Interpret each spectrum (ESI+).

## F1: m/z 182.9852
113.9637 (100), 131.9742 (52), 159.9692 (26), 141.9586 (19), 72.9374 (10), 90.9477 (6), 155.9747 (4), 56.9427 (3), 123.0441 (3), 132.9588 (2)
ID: Reads as inorganic or metal-containing ion. Retention time: 0.2 min.

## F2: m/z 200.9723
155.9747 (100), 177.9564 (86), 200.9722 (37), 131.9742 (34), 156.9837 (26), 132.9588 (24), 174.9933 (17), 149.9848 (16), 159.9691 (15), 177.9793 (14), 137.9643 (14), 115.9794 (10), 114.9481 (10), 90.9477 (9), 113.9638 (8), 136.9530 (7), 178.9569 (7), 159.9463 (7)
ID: Reads as inorganic or metal-containing ion. Retention time: 0.2 min.

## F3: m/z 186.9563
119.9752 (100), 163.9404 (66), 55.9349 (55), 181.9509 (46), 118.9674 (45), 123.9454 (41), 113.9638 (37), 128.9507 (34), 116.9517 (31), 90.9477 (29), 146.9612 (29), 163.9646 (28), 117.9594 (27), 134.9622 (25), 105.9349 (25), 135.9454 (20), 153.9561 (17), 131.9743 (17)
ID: Reads as inorganic or metal-containing ion. Retention time: 0.2 min.

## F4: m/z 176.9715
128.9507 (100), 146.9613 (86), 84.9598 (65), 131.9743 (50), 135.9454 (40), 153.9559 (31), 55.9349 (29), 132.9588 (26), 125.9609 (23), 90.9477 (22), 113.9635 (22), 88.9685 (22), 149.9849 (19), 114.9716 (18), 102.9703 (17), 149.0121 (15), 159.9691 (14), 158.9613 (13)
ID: Reads as inorganic or metal-containing ion. Retention time: 0.2 min.

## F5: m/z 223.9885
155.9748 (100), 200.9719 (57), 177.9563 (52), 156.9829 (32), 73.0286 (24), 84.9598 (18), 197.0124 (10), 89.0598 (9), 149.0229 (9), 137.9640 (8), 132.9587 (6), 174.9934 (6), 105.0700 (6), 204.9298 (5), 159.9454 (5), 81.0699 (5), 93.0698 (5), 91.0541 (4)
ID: Reads as inorganic or metal-containing ion. Retention time: 0.2 min.

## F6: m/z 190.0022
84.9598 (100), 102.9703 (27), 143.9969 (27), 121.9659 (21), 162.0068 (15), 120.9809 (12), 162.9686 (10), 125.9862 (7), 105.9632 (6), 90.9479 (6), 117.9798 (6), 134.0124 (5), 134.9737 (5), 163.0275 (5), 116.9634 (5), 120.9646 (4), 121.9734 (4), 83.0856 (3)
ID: Reads as inorganic or metal-containing ion. Retention time: 0.2 min.

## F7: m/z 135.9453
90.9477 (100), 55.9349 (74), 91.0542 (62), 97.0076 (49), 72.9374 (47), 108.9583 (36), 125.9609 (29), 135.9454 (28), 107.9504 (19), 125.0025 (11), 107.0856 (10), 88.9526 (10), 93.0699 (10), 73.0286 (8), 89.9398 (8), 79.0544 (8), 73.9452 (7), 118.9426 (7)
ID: Reads as inorganic or metal-containing ion. Retention time: 0.2 min.

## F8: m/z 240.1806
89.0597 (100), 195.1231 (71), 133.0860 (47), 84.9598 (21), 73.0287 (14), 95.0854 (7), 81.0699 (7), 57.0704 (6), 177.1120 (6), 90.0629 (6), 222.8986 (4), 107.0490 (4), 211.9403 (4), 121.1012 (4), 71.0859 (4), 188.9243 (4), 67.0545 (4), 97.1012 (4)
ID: Tentatively 3,6,9,12-Tetraoxatetradecan-1-ol, CCOCCOCCOCCOCCO (C10H22O5, [M+NH4]+). Likely class: Organooxygen compounds. Retention time: 0.2 min.
Annotated peaks: 195.1231 C8H19O5+ (C2H7N lost); 177.1120 C8H17O4+ (C2H9NO lost); 121.1012 C9H13+; 107.0490 C7H7O+; 95.0854 C7H11+; 89.0597 C4H9O2+; 81.0699 C6H9+; 73.0287 C3H5O2+; 71.0859 C5H11+; 57.0704 C4H9+
Possible structures for C10H22O5 [M+NH4]+ (probability): 0.50 3,6,9,12-Tetraoxatetradecan-1-ol, CCOCCOCCOCCOCCO; 0.50 other

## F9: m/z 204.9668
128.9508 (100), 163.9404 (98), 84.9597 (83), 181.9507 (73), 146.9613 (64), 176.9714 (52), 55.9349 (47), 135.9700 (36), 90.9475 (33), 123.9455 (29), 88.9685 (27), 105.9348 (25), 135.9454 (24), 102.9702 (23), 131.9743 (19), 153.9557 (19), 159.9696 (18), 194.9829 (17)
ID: Reads as inorganic or metal-containing ion. Retention time: 0.2 min.

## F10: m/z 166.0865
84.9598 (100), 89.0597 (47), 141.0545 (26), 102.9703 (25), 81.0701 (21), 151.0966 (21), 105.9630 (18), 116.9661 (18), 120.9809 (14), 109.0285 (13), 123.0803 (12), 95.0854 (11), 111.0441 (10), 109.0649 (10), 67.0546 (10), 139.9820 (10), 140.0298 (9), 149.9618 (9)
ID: Tentative composition C9H12NO2+. Much of the strong signal is not assigned to this ion. Retention time: 0.3 min.

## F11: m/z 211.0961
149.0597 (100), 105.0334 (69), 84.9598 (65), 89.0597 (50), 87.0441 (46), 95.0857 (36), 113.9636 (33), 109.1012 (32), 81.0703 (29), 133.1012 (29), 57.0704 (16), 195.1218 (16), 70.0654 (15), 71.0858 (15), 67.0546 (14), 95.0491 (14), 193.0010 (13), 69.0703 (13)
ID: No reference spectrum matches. No formula scored well. Fragments with one fitting formula: 133.1012 C10H13+, 109.1012 C8H13+, 95.0857 C7H11+, 95.0491 C6H7O+, 89.0597 C4H9O2+, 87.0441 C4H7O2+, 81.0703 C6H9+, 71.0858 C5H11+, 70.0654 C4H8N+, 69.0703 C5H9+, 67.0546 C5H7+, 57.0704 C4H9+. Retention time: 0.3 min.

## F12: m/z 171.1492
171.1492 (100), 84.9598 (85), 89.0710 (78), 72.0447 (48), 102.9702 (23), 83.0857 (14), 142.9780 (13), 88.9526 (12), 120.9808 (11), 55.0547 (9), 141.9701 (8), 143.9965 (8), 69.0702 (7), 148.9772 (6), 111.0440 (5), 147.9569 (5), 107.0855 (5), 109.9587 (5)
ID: Tentative composition C9H19N2O+. Retention time: 0.3 min.
Annotated peaks: 171.1492 precursor; 107.0855 C8H11+ (CH8N2O lost); 89.0710 C3H9N2O+ (C6H10 lost); 83.0857 C6H11+ (C3H8N2O lost); 72.0447 C3H6NO+ (C6H13N lost); 69.0702 C5H9+; 55.0547 C4H7+

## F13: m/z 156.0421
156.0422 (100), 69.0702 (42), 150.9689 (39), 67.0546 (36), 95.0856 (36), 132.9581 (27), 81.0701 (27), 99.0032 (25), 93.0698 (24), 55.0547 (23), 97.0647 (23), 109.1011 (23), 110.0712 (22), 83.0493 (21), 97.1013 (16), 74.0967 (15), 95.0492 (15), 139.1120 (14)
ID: Reads as inorganic or metal-containing ion. A better scan would help confirm this. Retention time: 0.3 min.

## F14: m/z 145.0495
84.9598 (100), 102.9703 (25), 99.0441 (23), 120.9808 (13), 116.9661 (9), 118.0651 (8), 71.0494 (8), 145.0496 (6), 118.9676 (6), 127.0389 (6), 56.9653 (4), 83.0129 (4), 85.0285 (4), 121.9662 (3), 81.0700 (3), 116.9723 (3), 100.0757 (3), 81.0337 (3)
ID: Tentative composition C6H9O4+. Much of the strong signal is not assigned to this ion. Retention time: 0.3 min.

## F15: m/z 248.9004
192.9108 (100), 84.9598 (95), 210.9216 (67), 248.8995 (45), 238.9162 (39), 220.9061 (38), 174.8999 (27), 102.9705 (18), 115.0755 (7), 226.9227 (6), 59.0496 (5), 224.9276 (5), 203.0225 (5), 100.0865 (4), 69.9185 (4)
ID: Reads as inorganic or metal-containing ion. Retention time: 0.3 min.
